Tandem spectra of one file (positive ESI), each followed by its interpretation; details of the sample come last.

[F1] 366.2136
m_z:70.0643, RelativeIntensity:110, ion:C4H8N+
m_z:83.0599, RelativeIntensity:193, ion:C4H7N2+
m_z:86.0962, RelativeIntensity:180, ion:C5H12N+
m_z:93.0453, RelativeIntensity:63, ion:C5H5N2+
m_z:94.0526, RelativeIntensity:73
m_z:95.0610, RelativeIntensity:113, ion:C5H7N2+
m_z:110.0721, RelativeIntensity:999, ion:C5H8N3+
m_z:166.0617, RelativeIntensity:398, ion:C7H8N3O2+
m_z:178.1342, RelativeIntensity:76, ion:C10H16N3+
m_z:223.1563, RelativeIntensity:149, ion:C11H19N4O+
m_z:234.1244, RelativeIntensity:101, ion:C12H16N3O2+
m_z:235.1207, RelativeIntensity:111, ion:C13H17NO3+•
m_z:251.1517, RelativeIntensity:220, ion:C14H21NO3+•
m_z:253.1283, RelativeIntensity:104
Result: [M+H]+ of C17H27N5O4; a weak lead is CC(C)CC(N)C(=O)NC(Cc1cnc[nH]1)C(=O)N1CCCC1C(=O)O or something close to it. Observed at 5.1 min.
Candidates for C17H27N5O4 [M+H]+, with the chance of each: CC(C)CC(N)C(=O)NC(Cc1cnc[nH]1)C(=O)N1CCCC1C(=O)O: 0.39; CCC(C)C(N)C(=O)NC(Cc1cnc[nH]1)C(=O)N1CCCC1C(=O)O: 0.17; other: 0.44

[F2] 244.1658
m_z:56.0491, RelativeIntensity:179, ion:C3H6N+
m_z:69.0679, RelativeIntensity:183
m_z:70.0646, RelativeIntensity:771, ion:C4H8N+
m_z:72.0798, RelativeIntensity:176, ion:C4H10N+
m_z:84.0451, RelativeIntensity:162, ion:C4H6NO+
m_z:84.0803, RelativeIntensity:667, ion:C5H10N+
m_z:86.0961, RelativeIntensity:321, ion:C5H12N+
m_z:98.0594, RelativeIntensity:157, ion:C5H8NO+
m_z:101.1076, RelativeIntensity:119, ion:C5H13N2+
m_z:125.0720, RelativeIntensity:160, ion:C6H9N2O+
m_z:129.1028, RelativeIntensity:229, ion:C6H13N2O+
m_z:181.0978, RelativeIntensity:999, ion:C9H13N2O2+ loss of C2H9NO
m_z:182.1019, RelativeIntensity:102
m_z:209.1305, RelativeIntensity:162
Result: Tentative composition C11H22N3O3+. Possibly formed in the source. Observed at 5.5 min.

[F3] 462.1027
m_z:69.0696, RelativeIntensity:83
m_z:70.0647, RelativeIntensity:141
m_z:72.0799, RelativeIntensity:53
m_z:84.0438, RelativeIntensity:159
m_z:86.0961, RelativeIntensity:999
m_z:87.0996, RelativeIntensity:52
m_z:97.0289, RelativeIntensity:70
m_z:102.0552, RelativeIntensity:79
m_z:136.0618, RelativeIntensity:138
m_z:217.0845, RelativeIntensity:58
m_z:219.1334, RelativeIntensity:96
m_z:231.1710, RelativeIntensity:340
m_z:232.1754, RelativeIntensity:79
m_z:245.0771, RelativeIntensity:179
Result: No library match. Formula: undetermined. Fragments with one fitting formula: 136.0618 C5H6N5+, 102.0552 C4H8NO2+, 97.0289 C5H5O2+, 86.0961 C5H12N+, 84.0438 C4H6NO+, 70.0647 C4H8N+, 69.0696 C5H9+. Possible markers: 86.0961 (leucine or isoleucine immonium), 84.0438 (glutamate or glutamine fragment). Observed at 5.7 min.

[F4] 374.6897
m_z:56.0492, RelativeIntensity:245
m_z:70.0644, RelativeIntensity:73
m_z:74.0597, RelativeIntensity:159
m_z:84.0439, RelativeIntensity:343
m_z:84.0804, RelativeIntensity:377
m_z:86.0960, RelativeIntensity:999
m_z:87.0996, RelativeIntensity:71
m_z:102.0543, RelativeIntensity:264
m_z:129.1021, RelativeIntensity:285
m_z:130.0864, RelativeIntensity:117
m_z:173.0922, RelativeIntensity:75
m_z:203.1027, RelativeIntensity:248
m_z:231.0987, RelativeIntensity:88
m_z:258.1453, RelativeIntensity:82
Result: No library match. Formula: undetermined. Fragments with one fitting formula: 173.0922 C7H13N2O3+, 130.0864 C6H12NO2+, 129.1021 C6H13N2O+, 86.0960 C5H12N+, 84.0804 C5H10N+, 84.0439 C4H6NO+, 74.0597 C3H8NO+, 56.0492 C3H6N+. Possible markers: 86.0960 (leucine or isoleucine immonium), 84.0804 (lysine or pipecolate immonium), 84.0439 (glutamate or glutamine fragment). Observed at 5.3 min.

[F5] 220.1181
m_z:56.0129, RelativeIntensity:165, ion:C2H2NO+
m_z:60.0439, RelativeIntensity:831, ion:C2H6NO+
m_z:69.0695, RelativeIntensity:167, ion:C5H9+
m_z:70.0650, RelativeIntensity:142, ion:C4H8N+
m_z:72.0451, RelativeIntensity:314, ion:C3H6NO+
m_z:86.0963, RelativeIntensity:999, ion:C5H12N+
m_z:90.0552, RelativeIntensity:585, ion:C3H8NO2+
m_z:98.0236, RelativeIntensity:203, ion:C4H4NO2+
m_z:103.0759, RelativeIntensity:181, ion:C5H11O2+
m_z:124.0764, RelativeIntensity:241, ion:C7H10NO+ loss of C2H8O4
m_z:132.1023, RelativeIntensity:330, ion:C6H14NO2+ loss of C3H4O3
m_z:142.0864, RelativeIntensity:160, ion:C7H12NO2+ loss of C2H6O3
m_z:184.0981, RelativeIntensity:187
m_z:202.1072, RelativeIntensity:199, ion:C9H16NO4+ loss of H2O
Result: Likely pantothenic acid, CC(C)(CO)C(O)C(=O)NCCC(=O)O (C9H17NO5, [M+H]+). Observed at 5.4 min.
Candidates for C9H17NO5 [M+H]+, with the chance of each: pantothenic acid, CC(C)(CO)C(O)C(=O)NCCC(=O)O: 0.81; other: 0.19

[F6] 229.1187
m_z:56.0487, RelativeIntensity:64, ion:C3H6N+
m_z:70.0649, RelativeIntensity:999, ion:C4H8N+
m_z:71.0686, RelativeIntensity:200
m_z:72.0802, RelativeIntensity:202, ion:C4H10N+
m_z:74.0598, RelativeIntensity:84, ion:C3H8NO+
m_z:84.0444, RelativeIntensity:167, ion:C4H6NO+
m_z:84.0801, RelativeIntensity:237, ion:C5H10N+
m_z:85.0848, RelativeIntensity:46
m_z:86.0965, RelativeIntensity:147, ion:C5H12N+
m_z:110.0714, RelativeIntensity:85
m_z:116.0699, RelativeIntensity:117, ion:C5H10NO2+
m_z:129.1019, RelativeIntensity:185, ion:C6H13N2O+
m_z:130.0651, RelativeIntensity:49, ion:C9H8N+ loss of CH9NO4
m_z:147.1142, RelativeIntensity:97
Result: Likely formula C10H16N2O4 ([M+H]+, ion C10H17N2O4+). Likely class: Carboxylic acids and derivatives. Observed at 5.6 min.

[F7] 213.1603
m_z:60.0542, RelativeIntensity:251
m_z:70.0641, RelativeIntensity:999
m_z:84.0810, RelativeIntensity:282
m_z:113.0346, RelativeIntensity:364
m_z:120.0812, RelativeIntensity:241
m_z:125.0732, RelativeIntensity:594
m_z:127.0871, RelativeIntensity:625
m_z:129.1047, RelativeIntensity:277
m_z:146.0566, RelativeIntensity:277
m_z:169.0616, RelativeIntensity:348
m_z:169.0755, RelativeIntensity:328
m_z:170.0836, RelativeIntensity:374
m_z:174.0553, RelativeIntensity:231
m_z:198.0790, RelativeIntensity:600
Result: Composition C11H21N2O2+; not identified further. This scan alone may not settle the call. Much of the strong signal is not assigned to this ion. Observed at 5.4 min.

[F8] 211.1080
m_z:57.0563, RelativeIntensity:204
m_z:70.0657, RelativeIntensity:479, ion:C4H8N+
m_z:85.0392, RelativeIntensity:799, ion:C3H5N2O+
m_z:86.0986, RelativeIntensity:239
m_z:89.0588, RelativeIntensity:278, ion:C4H9O2+
m_z:95.0615, RelativeIntensity:207
m_z:113.0349, RelativeIntensity:485, ion:C4H5N2O2+ loss of C6H10O
m_z:113.1083, RelativeIntensity:999, ion:C6H13N2+ loss of C4H2O3
m_z:114.0891, RelativeIntensity:197
m_z:130.0636, RelativeIntensity:181
m_z:133.0777, RelativeIntensity:152
m_z:141.1026, RelativeIntensity:588, ion:C7H13N2O+ loss of C3H2O2
m_z:142.1048, RelativeIntensity:423
m_z:169.0973, RelativeIntensity:362, ion:C8H13N2O2+ loss of C2H2O
Result: Tentative composition C10H15N2O3+. Observed at 5.6 min.

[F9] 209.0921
m_z:68.0503, RelativeIntensity:121, ion:C4H6N+
m_z:70.0642, RelativeIntensity:999, ion:C4H8N+
m_z:72.0808, RelativeIntensity:155, ion:C4H10N+
m_z:76.0200, RelativeIntensity:110
m_z:84.0444, RelativeIntensity:561, ion:C4H6NO+
m_z:84.0802, RelativeIntensity:427, ion:C5H10N+
m_z:125.0719, RelativeIntensity:202, ion:C6H9N2O+ loss of C4H4O2
m_z:128.0573, RelativeIntensity:112
m_z:129.1006, RelativeIntensity:137
m_z:146.0598, RelativeIntensity:153, ion:C9H8NO+ loss of CH5NO2
m_z:153.1024, RelativeIntensity:132, ion:C8H13N2O+ loss of C2O2
m_z:174.9656, RelativeIntensity:110
m_z:181.0966, RelativeIntensity:251, ion:C9H13N2O2+ loss of CO
m_z:209.0940, RelativeIntensity:115, ion:C10H13N2O3+ (precursor)
Result: Tentative composition C10H13N2O3+. Observed at 5.5 min.

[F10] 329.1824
m_z:70.0644, RelativeIntensity:999, ion:C4H8N+
m_z:72.0803, RelativeIntensity:336, ion:C4H10N+
m_z:84.0443, RelativeIntensity:180, ion:C4H6NO+
m_z:86.0959, RelativeIntensity:134, ion:C5H12N+
m_z:87.0563, RelativeIntensity:153, ion:C3H7N2O+
m_z:118.0883, RelativeIntensity:104
m_z:136.0626, RelativeIntensity:414, ion:C7H8N2O+•
m_z:136.0739, RelativeIntensity:93
m_z:155.0818, RelativeIntensity:93, ion:C7H11N2O2+
m_z:167.0798, RelativeIntensity:116
m_z:184.1089, RelativeIntensity:93, ion:C8H14N3O2+
m_z:215.1409, RelativeIntensity:310
m_z:225.1262, RelativeIntensity:129
m_z:295.1277, RelativeIntensity:187
Result: Tentative composition C14H25N4O5+. This scan alone may not settle the call. Observed at 5.1 min.
Candidates for C14H24N4O5 [M+H]+, with the chance of each: Asn-Pro-Val, CC(C)C(NC(=O)C1CCCN1C(=O)C(N)CC(N)=O)C(=O)O: 0.09; CC(C)C(N)C(=O)N1CCCC1C(=O)NCC(=O)NCC(=O)O: 0.07; CC(C)C(N)C(=O)NCC(=O)N1CCCC1C(=O)NCC(=O)O: 0.03; other: 0.81

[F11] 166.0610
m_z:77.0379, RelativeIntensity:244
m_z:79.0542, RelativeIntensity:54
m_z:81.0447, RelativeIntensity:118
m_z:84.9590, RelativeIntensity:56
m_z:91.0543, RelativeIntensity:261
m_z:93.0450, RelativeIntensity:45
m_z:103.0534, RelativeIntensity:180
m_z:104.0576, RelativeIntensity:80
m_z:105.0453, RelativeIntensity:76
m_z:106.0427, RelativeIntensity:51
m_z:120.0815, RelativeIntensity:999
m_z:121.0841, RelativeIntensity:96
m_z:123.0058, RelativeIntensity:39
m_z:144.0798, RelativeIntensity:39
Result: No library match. Formula: undetermined. Fragments with one fitting formula: 105.0453 C6H5N2+, 91.0543 C7H7+, 81.0447 C4H5N2+. Possible markers: 91.0543 (benzyl or tropylium). Observed at 5.3 min.

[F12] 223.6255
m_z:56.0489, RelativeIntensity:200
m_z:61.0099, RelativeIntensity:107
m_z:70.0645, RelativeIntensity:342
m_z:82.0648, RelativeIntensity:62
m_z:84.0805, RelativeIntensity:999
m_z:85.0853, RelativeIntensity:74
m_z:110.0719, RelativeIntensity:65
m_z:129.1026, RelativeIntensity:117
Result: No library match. Formula: undetermined. Observed at 5.3 min.

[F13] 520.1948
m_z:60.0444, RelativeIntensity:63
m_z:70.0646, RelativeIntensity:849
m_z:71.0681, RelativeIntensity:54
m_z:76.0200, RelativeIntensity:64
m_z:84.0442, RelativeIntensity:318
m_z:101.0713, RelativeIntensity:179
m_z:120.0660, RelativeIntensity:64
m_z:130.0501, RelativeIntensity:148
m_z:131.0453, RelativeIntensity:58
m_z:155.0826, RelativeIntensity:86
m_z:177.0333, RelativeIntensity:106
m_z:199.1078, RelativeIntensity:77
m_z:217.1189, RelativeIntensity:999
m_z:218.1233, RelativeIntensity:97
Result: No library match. Formula: undetermined. Fragments with one fitting formula: 130.0501 C5H8NO3+, 120.0660 C4H10NO3+, 101.0713 C4H9N2O+, 84.0442 C4H6NO+, 70.0646 C4H8N+, 60.0444 C2H6NO+. Possible markers: 84.0442 (glutamate or glutamine fragment), 70.0646 (proline immonium). Observed at 5.6 min.

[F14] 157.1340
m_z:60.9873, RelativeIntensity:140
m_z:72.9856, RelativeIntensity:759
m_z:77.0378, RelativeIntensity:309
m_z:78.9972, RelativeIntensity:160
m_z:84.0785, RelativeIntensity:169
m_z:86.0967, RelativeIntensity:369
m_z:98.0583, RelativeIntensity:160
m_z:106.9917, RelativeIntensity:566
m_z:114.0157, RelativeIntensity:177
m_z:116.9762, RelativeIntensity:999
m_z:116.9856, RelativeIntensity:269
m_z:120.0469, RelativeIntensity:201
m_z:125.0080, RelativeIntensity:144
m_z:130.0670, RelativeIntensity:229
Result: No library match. Formula: undetermined. Fragments with one fitting formula: 86.0967 C5H12N+. Possible markers: 86.0967 (leucine or isoleucine immonium). Observed at 5.6 min.

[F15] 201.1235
m_z:55.0546, RelativeIntensity:35
m_z:60.0438, RelativeIntensity:187, ion:C2H6NO+
m_z:86.0961, RelativeIntensity:999, ion:C5H12N+
m_z:87.0538, RelativeIntensity:41
m_z:87.0994, RelativeIntensity:65
m_z:109.9920, RelativeIntensity:47
m_z:110.0718, RelativeIntensity:45
m_z:114.0906, RelativeIntensity:112, ion:C6H12NO+ loss of C3H5NO2
m_z:126.0913, RelativeIntensity:47, ion:C7H12NO+ loss of C2H5NO2
m_z:130.0677, RelativeIntensity:41
m_z:143.0750, RelativeIntensity:38
m_z:155.1172, RelativeIntensity:44, ion:C8H15N2O+ loss of CH2O2
m_z:173.1289, RelativeIntensity:64, ion:C8H17N2O2+ loss of CO
m_z:201.1230, RelativeIntensity:70, ion:C9H17N2O3+ (precursor)
Result: Likely formula C9H16N2O3 ([M+H]+, ion C9H17N2O3+). Observed at 5.1 min.
Candidates for C9H16N2O3 [M+H]+, with the chance of each: CC(C)CC1N=C(O)C(CO)N=C1O: 0.16; other: 0.84

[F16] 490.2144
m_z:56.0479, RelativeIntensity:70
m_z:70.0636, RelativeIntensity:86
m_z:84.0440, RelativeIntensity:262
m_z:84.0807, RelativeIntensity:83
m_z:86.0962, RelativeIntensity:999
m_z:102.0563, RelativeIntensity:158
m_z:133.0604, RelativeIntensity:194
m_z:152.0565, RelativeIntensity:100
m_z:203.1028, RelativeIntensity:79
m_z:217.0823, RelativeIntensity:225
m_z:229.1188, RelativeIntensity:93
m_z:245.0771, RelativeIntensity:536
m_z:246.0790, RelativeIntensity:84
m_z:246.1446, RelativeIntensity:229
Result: Probably not a sample metabolite as such: magnesium adduct ion, MgC18H34N4O10+. Observed at 5.2 min.

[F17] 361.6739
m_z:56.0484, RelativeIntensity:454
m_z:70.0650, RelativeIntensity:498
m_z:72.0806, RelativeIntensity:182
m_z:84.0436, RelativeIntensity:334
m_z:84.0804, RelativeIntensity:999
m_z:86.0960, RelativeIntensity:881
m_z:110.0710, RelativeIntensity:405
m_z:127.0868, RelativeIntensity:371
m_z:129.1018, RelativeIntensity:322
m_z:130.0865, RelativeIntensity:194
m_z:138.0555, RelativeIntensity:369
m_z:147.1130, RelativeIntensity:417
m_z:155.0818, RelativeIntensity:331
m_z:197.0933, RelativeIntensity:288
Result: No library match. Formula: undetermined. Fragments with one fitting formula: 155.0818 C7H11N2O2+, 147.1130 C6H15N2O2+, 138.0555 C7H8NO2+, 130.0865 C6H12NO2+, 127.0868 C6H11N2O+, 110.0710 C5H8N3+, 86.0960 C5H12N+, 84.0804 C5H10N+, 72.0806 C4H10N+, 70.0650 C4H8N+. Possible markers: 110.0710 (histidine immonium), 86.0960 (leucine or isoleucine immonium), 84.0804 (lysine or pipecolate immonium). Observed at 5.5 min.

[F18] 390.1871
m_z:56.0493, RelativeIntensity:50, ion:C3H6N+
m_z:84.0438, RelativeIntensity:619, ion:C4H6NO+
m_z:86.0960, RelativeIntensity:999, ion:C5H12N+
m_z:102.0550, RelativeIntensity:381, ion:C4H8NO2+
m_z:129.0663, RelativeIntensity:48, ion:C5H9N2O2+
m_z:130.0509, RelativeIntensity:134, ion:C5H8NO3+
m_z:148.0603, RelativeIntensity:604, ion:C5H10NO4+
m_z:197.1291, RelativeIntensity:507, ion:C10H17N2O2+
m_z:198.1325, RelativeIntensity:64
m_z:215.1393, RelativeIntensity:805, ion:C10H19N2O3+
m_z:216.1416, RelativeIntensity:86
m_z:225.1237, RelativeIntensity:90, ion:C11H17N2O3+
m_z:243.1348, RelativeIntensity:94, ion:C11H19N2O4+
m_z:261.1449, RelativeIntensity:158, ion:C11H21N2O5+
Result: [M+H]+ of C16H27N3O8; a weak lead is Glu-Leu-Glu, CC(C)CC(NC(=O)C(N)CCC(=O)O)C(=O)NC(CCC(=O)O)C(=O)O or something close to it. Likely class: Polypeptides. Observed at 5.3 min.
Candidates for C16H27N3O8 [M+H]+, with the chance of each: Glu-Leu-Glu, CC(C)CC(NC(=O)C(N)CCC(=O)O)C(=O)NC(CCC(=O)O)C(=O)O: 0.63; Glu-Ile-Glu, CCC(C)C(NC(=O)C(N)CCC(=O)O)C(=O)NC(CCC(=O)O)C(=O)O: 0.04; other: 0.33

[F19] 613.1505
m_z:70.0645, RelativeIntensity:57, ion:C4H8N+
m_z:97.0287, RelativeIntensity:766, ion:C5H5O2+
m_z:112.0494, RelativeIntensity:55
m_z:119.0349, RelativeIntensity:69
m_z:135.0301, RelativeIntensity:70, ion:C5H3N4O+
m_z:136.0619, RelativeIntensity:999, ion:C5H6N5+
m_z:137.0656, RelativeIntensity:75
m_z:152.0571, RelativeIntensity:148, ion:C5H6N5O+
m_z:187.1079, RelativeIntensity:104, ion:C8H15N2O3+
m_z:250.0937, RelativeIntensity:45
m_z:268.1034, RelativeIntensity:52
m_z:348.0703, RelativeIntensity:42
m_z:462.1017, RelativeIntensity:267
m_z:463.1056, RelativeIntensity:45
Result: Likely formula C20H25N10O11P ([M+H]+, ion C20H26N10O11P+). Likely class: Purine nucleotides. Observed at 5.6 min.
Candidates for C20H25N10O11P [M+H]+, with the chance of each: Nc1nc2c(ncn2C2OC(CO)C(OP(=O)(O)OCC3OC(n4cnc5c(N)ncnc54)C(O)C3O)C2O)c(=O)[nH]1: 0.14; Nc1nc2c(ncn2C2OC(CO)C(O)C2OP(=O)(O)OCC2OC(n3cnc4c(N)ncnc43)C(O)C2O)c(=O)[nH]1: 0.10; Nc1nc2c(ncn2C2OC(COP(=O)(O)OC3C(CO)OC(n4cnc5c(N)ncnc54)C3O)C(O)C2O)c(=O)[nH]1: 0.08; other: 0.68

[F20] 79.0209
m_z:46.9935, RelativeIntensity:102
m_z:48.9741, RelativeIntensity:36
m_z:61.0100, RelativeIntensity:94, ion:C2H5S+ loss of H2O
m_z:62.0185, RelativeIntensity:72
m_z:62.9890, RelativeIntensity:125
m_z:63.9974, RelativeIntensity:999
m_z:79.0206, RelativeIntensity:521, ion:C2H7OS+ (precursor)
Result: Likely Dimethyl sulfoxide, C[S+](C)[O-] (C2H6OS, [M+H]+). Observed at 5.3 min.
Candidates for C2H6OS [M+H]+, with the chance of each: Dimethyl sulfoxide, C[S+](C)[O-]: 0.78; other: 0.22

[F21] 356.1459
m_z:70.0645, RelativeIntensity:999, ion:C4H8N+
m_z:71.0681, RelativeIntensity:78
m_z:84.0440, RelativeIntensity:468, ion:C4H6NO+
m_z:84.0808, RelativeIntensity:210, ion:C5H10N+
m_z:86.0963, RelativeIntensity:95, ion:C5H12N+
m_z:102.0552, RelativeIntensity:115, ion:C4H8NO2+
m_z:110.0708, RelativeIntensity:63, ion:C5H8N3+
m_z:129.1025, RelativeIntensity:167, ion:C6H13N2O+
m_z:130.0487, RelativeIntensity:74
m_z:147.1123, RelativeIntensity:86, ion:C6H15N2O2+
m_z:148.0603, RelativeIntensity:94, ion:C5H10NO4+
m_z:181.0978, RelativeIntensity:668, ion:C9H13N2O2+
m_z:209.0925, RelativeIntensity:259, ion:C10H13N2O3+
m_z:211.1073, RelativeIntensity:101, ion:C10H15N2O3+
Result: Likely formula C15H21N3O7 ([M+H]+, ion C15H22N3O7+). Likely class: Polypeptides. Observed at 5.6 min.
Candidates, with the chance of each: O=C(O)CCC(NC(=O)C1CCCN1C(=O)C1CCC(=O)N1)C(=O)O as [M+H]+ (in silico): 0.18; Glu-Pro-Glu, NC(CCC(=O)O)C(=O)N1CCCC1C(=O)NC(CCC(=O)O)C(=O)O as [M+H-H2O]+: 0.04; other: 0.78

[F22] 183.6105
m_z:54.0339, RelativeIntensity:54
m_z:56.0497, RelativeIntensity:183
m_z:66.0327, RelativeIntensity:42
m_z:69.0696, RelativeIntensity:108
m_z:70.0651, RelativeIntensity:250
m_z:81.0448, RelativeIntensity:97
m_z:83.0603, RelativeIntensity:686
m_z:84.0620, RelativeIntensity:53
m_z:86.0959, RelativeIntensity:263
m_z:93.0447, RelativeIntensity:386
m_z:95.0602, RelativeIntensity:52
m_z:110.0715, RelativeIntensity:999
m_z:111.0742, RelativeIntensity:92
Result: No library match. Formula: undetermined. Observed at 5.1 min.

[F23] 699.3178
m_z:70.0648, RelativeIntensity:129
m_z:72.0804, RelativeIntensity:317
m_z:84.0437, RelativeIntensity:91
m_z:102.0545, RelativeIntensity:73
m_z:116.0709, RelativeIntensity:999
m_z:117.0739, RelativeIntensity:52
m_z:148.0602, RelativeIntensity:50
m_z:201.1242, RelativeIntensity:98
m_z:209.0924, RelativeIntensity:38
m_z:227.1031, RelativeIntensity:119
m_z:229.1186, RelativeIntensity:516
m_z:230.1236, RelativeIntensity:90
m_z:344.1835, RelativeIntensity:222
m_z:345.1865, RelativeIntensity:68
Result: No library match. Formula: undetermined. Fragments with one fitting formula: 116.0709 C5H10NO2+, 102.0545 C4H8NO2+, 72.0804 C4H10N+, 70.0648 C4H8N+. Observed at 5.6 min.

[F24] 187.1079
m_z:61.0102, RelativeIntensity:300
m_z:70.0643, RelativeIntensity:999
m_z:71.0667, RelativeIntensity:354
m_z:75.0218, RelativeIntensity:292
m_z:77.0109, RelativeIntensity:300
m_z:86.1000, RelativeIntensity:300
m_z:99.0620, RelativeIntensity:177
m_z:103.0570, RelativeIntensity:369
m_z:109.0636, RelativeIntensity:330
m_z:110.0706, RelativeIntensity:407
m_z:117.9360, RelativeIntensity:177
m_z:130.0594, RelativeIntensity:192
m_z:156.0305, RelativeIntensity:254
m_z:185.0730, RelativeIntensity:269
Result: Composition C8H15N2O3+; not identified further. This scan alone may not settle the call. Observed at 5.6 min.

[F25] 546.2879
m_z:60.0547, RelativeIntensity:49
m_z:70.0647, RelativeIntensity:532, ion:C4H8N+
m_z:84.0449, RelativeIntensity:110, ion:C4H6NO+
m_z:84.0798, RelativeIntensity:130
m_z:85.0849, RelativeIntensity:64
m_z:86.0960, RelativeIntensity:183, ion:C5H12N+
m_z:102.0541, RelativeIntensity:133
m_z:112.0874, RelativeIntensity:136, ion:C5H10N3+
m_z:155.0884, RelativeIntensity:48
m_z:167.0799, RelativeIntensity:55
m_z:227.1035, RelativeIntensity:47
m_z:241.1291, RelativeIntensity:46
m_z:529.2661, RelativeIntensity:132
m_z:546.2892, RelativeIntensity:999, ion:C22H40N7O9+ (precursor)
Result: Likely formula C22H39N7O9 ([M+H]+, ion C22H40N7O9+). This scan alone may not settle the call. Observed at 5.2 min.

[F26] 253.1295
m_z:56.0487, RelativeIntensity:256, ion:C3H6N+
m_z:61.0103, RelativeIntensity:167
m_z:70.0643, RelativeIntensity:570, ion:C4H8N+
m_z:83.0599, RelativeIntensity:154, ion:C4H7N2+
m_z:84.0434, RelativeIntensity:171
m_z:84.0804, RelativeIntensity:620, ion:C5H10N+
m_z:98.0604, RelativeIntensity:232, ion:C5H8NO+
m_z:110.0721, RelativeIntensity:978, ion:C5H8N3+
m_z:116.0695, RelativeIntensity:151
m_z:121.0663, RelativeIntensity:322
m_z:125.0719, RelativeIntensity:237, ion:C6H9N2O+
m_z:129.1024, RelativeIntensity:247, ion:C6H13N2O+
m_z:194.1305, RelativeIntensity:221
m_z:195.1135, RelativeIntensity:999, ion:C10H15N2O2+ loss of CH2N2O
Result: Likely formula C11H16N4O3 ([M+H]+, ion C11H17N4O3+). Likely class: Carboxylic acids and derivatives. This scan alone may not settle the call. Observed at 5.1 min.
Candidates for C11H16N4O3 [M+H]+, with the chance of each: Histidylproline, NC(Cc1c[nH]cn1)C(=O)N1CCCC1C(=O)O: 0.15; Pro-His, O=C(O)C(Cc1cnc[nH]1)NC(=O)C1CCCN1: 0.05; other: 0.80

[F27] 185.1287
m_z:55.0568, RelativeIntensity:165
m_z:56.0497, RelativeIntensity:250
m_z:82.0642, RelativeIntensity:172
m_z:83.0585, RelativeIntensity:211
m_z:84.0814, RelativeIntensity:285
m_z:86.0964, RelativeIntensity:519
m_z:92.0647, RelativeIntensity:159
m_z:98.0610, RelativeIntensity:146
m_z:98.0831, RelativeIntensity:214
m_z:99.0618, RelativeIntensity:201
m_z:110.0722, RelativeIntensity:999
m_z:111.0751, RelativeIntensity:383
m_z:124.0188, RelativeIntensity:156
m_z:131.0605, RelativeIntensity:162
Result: Likely formula C9H16N2O2 ([M+H]+, ion C9H17N2O2+). Observed at 5.5 min.

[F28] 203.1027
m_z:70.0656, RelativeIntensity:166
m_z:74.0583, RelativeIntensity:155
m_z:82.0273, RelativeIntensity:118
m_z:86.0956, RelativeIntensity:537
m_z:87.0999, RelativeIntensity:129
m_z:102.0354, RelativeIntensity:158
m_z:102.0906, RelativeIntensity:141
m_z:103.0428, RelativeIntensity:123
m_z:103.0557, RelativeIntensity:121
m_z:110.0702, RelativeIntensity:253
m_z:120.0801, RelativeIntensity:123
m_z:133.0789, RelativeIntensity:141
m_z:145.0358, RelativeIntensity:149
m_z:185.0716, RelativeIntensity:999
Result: Composition C8H15N2O4+; not identified further. Possibly formed in the source. Much of the strong signal is not assigned to this ion. Observed at 5.2 min.

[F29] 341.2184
m_z:56.0488, RelativeIntensity:69, ion:C3H6N+
m_z:70.0645, RelativeIntensity:999, ion:C4H8N+
m_z:72.0802, RelativeIntensity:72, ion:C4H10N+
m_z:84.0442, RelativeIntensity:66, ion:C4H6NO+
m_z:84.0811, RelativeIntensity:209, ion:C5H10N+
m_z:86.0959, RelativeIntensity:97, ion:C5H12N+
m_z:98.0608, RelativeIntensity:72, ion:C5H8NO+
m_z:110.0718, RelativeIntensity:84, ion:C5H8N3+
m_z:130.0856, RelativeIntensity:55, ion:C6H12NO2+
m_z:152.0577, RelativeIntensity:50
m_z:155.0807, RelativeIntensity:56, ion:C7H11N2O2+
m_z:230.1135, RelativeIntensity:357, ion:C9H16N3O4+
m_z:244.1668, RelativeIntensity:152
m_z:341.2197, RelativeIntensity:57, ion:C16H29N4O4+ (precursor)
Result: [M+H]+ of C16H28N4O4; probably prolylprolyllysine, NCCCCC(NC(=O)C1CCCN1C(=O)C1CCCN1)C(=O)O or a near isomer. Likely class: Polypeptides. Observed at 5.4 min.
Candidates for C16H28N4O4 [M+H]+, with the chance of each: prolylprolyllysine, NCCCCC(NC(=O)C1CCCN1C(=O)C1CCCN1)C(=O)O: 0.30; other: 0.70

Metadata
Sample origin: Pseudomonas aeruginosa
Acquired on: timsTOF Pro
Run details: strain: isolate CH2690; extract: methanol; method: reversed-phase C18 LC-MS, ESI positive, timsTOF Pro; material: bacterial cell pellet; time: grown to OD600 about 2; medium: LB medium
Study: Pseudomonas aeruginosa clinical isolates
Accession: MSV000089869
